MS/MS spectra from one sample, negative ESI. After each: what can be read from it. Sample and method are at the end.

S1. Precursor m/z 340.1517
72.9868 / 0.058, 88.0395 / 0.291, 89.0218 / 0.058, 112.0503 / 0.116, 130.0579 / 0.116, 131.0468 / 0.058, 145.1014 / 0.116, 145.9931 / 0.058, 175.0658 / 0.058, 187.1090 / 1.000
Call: By mass alone: 112.0503 C4H6N3O-, 88.0395 C3H6NO2-. RT = 337 s

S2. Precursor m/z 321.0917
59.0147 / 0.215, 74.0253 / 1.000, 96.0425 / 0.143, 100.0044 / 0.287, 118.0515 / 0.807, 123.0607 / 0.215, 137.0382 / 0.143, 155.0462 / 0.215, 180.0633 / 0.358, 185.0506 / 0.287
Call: By mass alone: 100.0044 C3H2NO3-, 74.0253 C2H4NO2-, 59.0147 C2H3O2-. Commonly read as 74.0253 (glycinate), though other structures fit. RT = 342 s

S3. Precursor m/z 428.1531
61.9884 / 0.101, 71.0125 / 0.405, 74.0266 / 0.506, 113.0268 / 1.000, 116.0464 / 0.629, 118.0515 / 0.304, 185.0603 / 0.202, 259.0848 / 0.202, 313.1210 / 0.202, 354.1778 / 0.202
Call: By mass alone: 71.0125 C3H3O2-. The spectrum may be mixed. RT = 344 s

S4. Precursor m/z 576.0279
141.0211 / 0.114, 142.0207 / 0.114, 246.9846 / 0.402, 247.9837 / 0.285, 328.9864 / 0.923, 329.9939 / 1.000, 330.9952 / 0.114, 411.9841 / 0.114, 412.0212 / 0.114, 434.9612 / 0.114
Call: Reads as inorganic or metal-containing ion. (p = 0.65). RT = 327 s

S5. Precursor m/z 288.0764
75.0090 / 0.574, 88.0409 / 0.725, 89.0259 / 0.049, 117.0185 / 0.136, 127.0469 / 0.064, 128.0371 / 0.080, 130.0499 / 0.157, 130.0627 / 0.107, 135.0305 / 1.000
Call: By mass alone: 88.0409 C3H6NO2-, 75.0090 C2H3O3-. RT = 333 s

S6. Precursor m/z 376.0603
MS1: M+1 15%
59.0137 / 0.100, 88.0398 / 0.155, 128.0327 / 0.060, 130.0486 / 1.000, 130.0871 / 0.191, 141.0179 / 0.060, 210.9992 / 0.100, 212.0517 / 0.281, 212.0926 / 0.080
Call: By mass alone: 88.0398 C3H6NO2-, 59.0137 C2H3O2-. RT = 330 s

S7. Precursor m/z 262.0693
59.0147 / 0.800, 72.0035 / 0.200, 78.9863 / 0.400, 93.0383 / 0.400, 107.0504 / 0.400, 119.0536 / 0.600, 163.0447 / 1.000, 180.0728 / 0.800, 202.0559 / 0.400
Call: By mass alone: 59.0147 C2H3O2-. Formula candidates: C9H16N3O2S2- (score 0.31, explains 90%). RT = 325 s

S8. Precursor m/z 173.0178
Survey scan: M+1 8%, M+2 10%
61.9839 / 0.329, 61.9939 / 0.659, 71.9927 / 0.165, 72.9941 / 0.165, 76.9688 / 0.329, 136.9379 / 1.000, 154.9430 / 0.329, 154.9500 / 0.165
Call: Reads as inorganic or metal-containing ion. (p = 0.65). RT = 339 s

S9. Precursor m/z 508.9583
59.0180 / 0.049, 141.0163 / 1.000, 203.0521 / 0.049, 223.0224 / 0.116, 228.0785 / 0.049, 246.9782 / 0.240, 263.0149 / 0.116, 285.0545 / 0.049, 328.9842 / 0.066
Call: Probably not a sample metabolite as such: salt cluster ion, C8H14N2O15Na4K-. (p = 0.50) The spectrum may be mixed. RT = 330 s

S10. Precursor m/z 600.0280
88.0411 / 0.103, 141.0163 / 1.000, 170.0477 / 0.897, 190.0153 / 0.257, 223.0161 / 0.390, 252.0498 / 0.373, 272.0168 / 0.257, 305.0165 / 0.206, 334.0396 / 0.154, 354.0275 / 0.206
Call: By mass alone: 88.0411 C3H6NO2-. RT = 331 s

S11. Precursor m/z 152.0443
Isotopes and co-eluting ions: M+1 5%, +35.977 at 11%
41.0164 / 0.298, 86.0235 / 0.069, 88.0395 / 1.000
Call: By mass alone: 88.0395 C3H6NO2-, 86.0235 C3H4NO2-. RT = 336 s

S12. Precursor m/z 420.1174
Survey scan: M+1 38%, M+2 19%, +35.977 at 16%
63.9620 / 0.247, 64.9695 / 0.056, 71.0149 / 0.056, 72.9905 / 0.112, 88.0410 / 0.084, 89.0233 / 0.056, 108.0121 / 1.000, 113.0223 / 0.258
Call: By mass alone: 89.0233 C3H5O3-, 88.0410 C3H6NO2-, 71.0149 C3H3O2-. RT = 335 s

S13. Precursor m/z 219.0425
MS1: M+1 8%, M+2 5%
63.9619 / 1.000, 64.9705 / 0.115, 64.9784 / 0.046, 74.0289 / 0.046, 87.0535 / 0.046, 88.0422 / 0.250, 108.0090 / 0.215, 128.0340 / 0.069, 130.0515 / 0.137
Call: Formula candidates: C7H11N2O4S- (score 0.11, explains 68%). RT = 333 s

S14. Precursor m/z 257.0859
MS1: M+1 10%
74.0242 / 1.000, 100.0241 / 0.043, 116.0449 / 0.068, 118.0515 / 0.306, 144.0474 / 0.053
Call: Composition C8H17O9-; not identified further. This ion alone may not settle the call. Some main peaks are unassigned, so the spectrum may be mixed. RT = 343 s

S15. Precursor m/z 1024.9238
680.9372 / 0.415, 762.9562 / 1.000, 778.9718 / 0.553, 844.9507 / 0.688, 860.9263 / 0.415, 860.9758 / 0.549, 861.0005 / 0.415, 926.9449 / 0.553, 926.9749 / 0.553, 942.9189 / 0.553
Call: Precursor loses H3PO4 to 926.9449. The spectrum may be mixed. RT = 329 s

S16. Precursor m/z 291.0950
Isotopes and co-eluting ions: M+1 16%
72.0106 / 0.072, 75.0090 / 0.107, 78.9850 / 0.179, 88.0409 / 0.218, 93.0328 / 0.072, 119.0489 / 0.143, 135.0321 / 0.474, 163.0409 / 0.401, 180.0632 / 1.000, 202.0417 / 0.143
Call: By mass alone: 88.0409 C3H6NO2-, 75.0090 C2H3O3-, 72.0106 C2H2NO2-. RT = 333 s

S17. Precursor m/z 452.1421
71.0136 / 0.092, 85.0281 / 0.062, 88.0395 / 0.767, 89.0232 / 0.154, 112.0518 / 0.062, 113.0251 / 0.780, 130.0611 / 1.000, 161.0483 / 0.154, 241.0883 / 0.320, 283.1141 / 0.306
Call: By mass alone: 113.0251 C5H5O3-, 89.0232 C3H5O3-, 88.0395 C3H6NO2-, 71.0136 C3H3O2-. Commonly read as 113.0251 (hexuronic acid or hexose fragment), 89.0232 (lactate), though other structures fit. RT = 337 s

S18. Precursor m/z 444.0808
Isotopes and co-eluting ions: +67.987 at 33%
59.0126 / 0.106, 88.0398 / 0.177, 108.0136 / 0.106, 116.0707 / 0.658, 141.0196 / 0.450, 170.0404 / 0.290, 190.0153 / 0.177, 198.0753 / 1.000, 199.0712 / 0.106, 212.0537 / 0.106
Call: By mass alone: 116.0707 C5H10NO2-, 88.0398 C3H6NO2-, 59.0126 C2H3O2-. RT = 330 s

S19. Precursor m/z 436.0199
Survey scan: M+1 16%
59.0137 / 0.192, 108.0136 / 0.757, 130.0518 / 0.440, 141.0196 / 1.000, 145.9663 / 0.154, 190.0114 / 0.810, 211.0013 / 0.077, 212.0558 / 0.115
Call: Formula candidates: C14H16NO11P2- (score 0.78, explains 94%). The first would be C14H17NO11P2 as [M-H]-. Assuming C14H16NO11P2-: fragment formulas: 212.0558 C9H10NO5-, 211.0013 C5H8O7P-, 190.0114 C2H9NO7P-, 145.9663 C3HNO4P-, 141.0196 C6H5O4-, 130.0518 C5H8NO3-, 59.0137 C2H3O2-. RT = 330 s

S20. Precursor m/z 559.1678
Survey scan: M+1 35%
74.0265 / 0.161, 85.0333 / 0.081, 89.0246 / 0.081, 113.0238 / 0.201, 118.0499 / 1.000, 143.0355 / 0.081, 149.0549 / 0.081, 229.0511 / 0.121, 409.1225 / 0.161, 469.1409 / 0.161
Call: By mass alone: 118.0499 C4H8NO3-, 89.0246 C3H5O3-. RT = 341 s

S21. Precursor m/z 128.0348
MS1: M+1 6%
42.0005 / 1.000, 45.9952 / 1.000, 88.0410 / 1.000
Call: Best ion formula, uncertain: C5H6NO3-. Possibly formed in the source. Some main peaks are unassigned, so the spectrum may be mixed. RT = 340 s

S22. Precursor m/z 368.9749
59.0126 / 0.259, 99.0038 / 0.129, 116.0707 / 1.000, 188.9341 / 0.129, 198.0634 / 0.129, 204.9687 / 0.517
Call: By mass alone: 116.0707 C5H10NO2-, 59.0126 C2H3O2-. RT = 330 s

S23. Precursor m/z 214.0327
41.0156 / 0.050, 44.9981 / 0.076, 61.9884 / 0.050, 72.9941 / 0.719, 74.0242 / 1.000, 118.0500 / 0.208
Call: By mass alone: 118.0500 C4H8NO3-, 74.0242 C2H4NO2-, 72.9941 C2HO3-. Commonly read as 74.0242 (glycinate), though other structures fit. Formula candidates: C6H7F3NO4- (score 0.13, explains 72%). RT = 343 s

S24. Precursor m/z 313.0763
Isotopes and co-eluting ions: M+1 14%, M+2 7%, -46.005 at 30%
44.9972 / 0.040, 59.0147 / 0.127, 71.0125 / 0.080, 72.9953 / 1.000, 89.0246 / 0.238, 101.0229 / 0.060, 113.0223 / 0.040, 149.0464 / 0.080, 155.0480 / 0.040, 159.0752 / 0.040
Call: By mass alone: 71.0125 C3H3O2-, 59.0147 C2H3O2-. RT = 340 s

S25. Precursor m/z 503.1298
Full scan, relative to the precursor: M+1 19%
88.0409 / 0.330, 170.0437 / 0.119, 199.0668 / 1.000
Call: By mass alone: 88.0409 C3H6NO2-. RT = 333 s

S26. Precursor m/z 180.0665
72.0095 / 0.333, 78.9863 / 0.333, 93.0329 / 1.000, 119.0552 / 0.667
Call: Composition C9H10NO3-; not identified further. Some main peaks are unassigned, so the spectrum may be mixed. RT = 328 s

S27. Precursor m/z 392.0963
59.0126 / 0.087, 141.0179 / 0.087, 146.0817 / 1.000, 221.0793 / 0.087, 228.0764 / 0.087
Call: By mass alone: 146.0817 C6H12NO3-, 59.0126 C2H3O2-. RT = 328 s

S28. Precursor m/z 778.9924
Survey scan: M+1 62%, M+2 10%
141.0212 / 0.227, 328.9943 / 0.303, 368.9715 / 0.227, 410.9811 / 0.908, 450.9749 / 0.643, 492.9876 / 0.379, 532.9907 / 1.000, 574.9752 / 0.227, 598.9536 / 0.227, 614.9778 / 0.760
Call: Unknown. RT = 329 s

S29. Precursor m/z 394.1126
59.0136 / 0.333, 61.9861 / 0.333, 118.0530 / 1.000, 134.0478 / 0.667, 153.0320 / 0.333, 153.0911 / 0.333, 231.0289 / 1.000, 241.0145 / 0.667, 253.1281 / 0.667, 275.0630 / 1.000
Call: Best ion formula, uncertain: C12H25ClNO11-. This ion alone may not settle the call. (p = 0.87). RT = 344 s.
Fragment ions: 59.0136 C2H3O2-; 153.0320 C5H10ClO3-; 153.0911 C9H13O2-; 231.0289 C6H12ClO7-; 253.1281 C10H21O7-; 275.0630 C7H15O11-

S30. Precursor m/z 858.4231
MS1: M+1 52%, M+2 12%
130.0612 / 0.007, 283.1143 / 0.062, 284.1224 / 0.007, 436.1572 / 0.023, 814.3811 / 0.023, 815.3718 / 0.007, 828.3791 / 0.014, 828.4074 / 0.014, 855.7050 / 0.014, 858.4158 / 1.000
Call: Precursor loses CH2O to 828.4074. RT = 336 s

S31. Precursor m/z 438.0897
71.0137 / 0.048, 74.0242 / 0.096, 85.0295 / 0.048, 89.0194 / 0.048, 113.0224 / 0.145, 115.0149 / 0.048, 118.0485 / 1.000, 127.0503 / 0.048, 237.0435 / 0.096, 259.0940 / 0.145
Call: By mass alone: 74.0242 C2H4NO2-. The spectrum may be mixed. RT = 348 s

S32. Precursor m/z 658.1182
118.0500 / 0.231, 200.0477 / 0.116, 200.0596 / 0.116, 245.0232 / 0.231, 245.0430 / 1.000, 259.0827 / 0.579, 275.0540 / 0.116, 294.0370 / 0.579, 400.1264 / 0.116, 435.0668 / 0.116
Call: By mass alone: 118.0500 C4H8NO3-. Formula candidates: C26H29NO17P- (score 0.13, explains 100%). RT = 348 s

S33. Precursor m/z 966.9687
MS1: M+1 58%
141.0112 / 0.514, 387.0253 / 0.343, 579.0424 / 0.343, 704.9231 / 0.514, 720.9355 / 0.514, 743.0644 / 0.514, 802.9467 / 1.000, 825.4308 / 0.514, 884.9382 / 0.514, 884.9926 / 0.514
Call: Unknown. RT = 329 s

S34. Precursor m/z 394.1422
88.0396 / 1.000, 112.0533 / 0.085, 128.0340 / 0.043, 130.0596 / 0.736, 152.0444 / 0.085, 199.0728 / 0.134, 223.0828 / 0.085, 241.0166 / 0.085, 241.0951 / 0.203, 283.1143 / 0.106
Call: By mass alone: 88.0396 C3H6NO2-. Formula candidates: C19H19F3N3O3- (score 0.17, explains 97%). RT = 335 s

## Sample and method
Sample origin: Homo sapiens
Instrument: ABI Sciex 6600 TripleTOF
Study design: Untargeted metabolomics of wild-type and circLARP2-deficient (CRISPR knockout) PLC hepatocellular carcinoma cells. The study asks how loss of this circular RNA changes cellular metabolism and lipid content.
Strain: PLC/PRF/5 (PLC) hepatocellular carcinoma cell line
Genotype: wild type
Material: Cultured cells
Run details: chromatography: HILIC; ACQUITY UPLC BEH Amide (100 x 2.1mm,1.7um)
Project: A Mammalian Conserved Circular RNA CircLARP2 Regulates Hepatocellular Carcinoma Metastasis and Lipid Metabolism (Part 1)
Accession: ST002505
